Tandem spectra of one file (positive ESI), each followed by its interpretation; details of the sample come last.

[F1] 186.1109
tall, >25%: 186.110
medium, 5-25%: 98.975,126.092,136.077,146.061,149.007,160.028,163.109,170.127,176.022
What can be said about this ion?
Ion formula probably C9H16NO3+. This scan alone may not settle the call. RT 154 s.

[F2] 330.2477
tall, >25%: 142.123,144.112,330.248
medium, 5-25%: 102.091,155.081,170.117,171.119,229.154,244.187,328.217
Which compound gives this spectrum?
Formula: undetermined. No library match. RT 122 s.

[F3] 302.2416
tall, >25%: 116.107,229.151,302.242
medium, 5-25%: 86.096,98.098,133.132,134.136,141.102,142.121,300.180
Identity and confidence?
Small ions: 133.132 C6H17N2O+, 86.096 C5H12N+. Often a marker: 86.096 (leucine or isoleucine immonium); isomers are possible. Formula: undetermined. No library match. RT 118 s.

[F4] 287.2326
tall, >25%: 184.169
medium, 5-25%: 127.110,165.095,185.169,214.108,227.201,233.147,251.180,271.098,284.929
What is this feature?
Formula candidates: C15H31N2O3+ 0.27. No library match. RT 203 s.

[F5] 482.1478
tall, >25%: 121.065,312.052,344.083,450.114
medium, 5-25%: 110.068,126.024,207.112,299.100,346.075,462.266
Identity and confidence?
Small ions: 121.065 C8H9O+. Formula: undetermined. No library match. RT 204 s.

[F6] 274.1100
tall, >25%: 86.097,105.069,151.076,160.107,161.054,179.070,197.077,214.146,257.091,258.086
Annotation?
Small ions: 86.097 C5H12N+. Often a marker: 86.097 (leucine or isoleucine immonium); isomers are possible. Formula: undetermined. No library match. RT 132 s.

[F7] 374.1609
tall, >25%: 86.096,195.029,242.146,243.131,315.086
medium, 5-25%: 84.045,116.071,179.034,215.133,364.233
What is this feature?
Losses from the precursor: C3H9N to 315.086. Small ions: 116.071 C5H10NO2+, 86.096 C5H12N+, 84.045 C4H6NO+. Often a marker: 86.096 (leucine or isoleucine immonium), 84.045 (glutamate or glutamine fragment); isomers are possible. Formula: undetermined. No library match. RT 158 s.

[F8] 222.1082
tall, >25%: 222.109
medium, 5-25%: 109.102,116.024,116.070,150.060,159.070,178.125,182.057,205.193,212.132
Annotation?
Ion formula probably C10H17NNaO3+. This ion alone may not settle the call. RT 173 s.

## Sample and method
Organism: Mus musculus
Acquired on: maXis
Preparation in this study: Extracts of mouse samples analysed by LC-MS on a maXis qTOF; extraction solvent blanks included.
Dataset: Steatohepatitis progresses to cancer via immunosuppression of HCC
Tags: HCC, NAFLD, NASH
Accession: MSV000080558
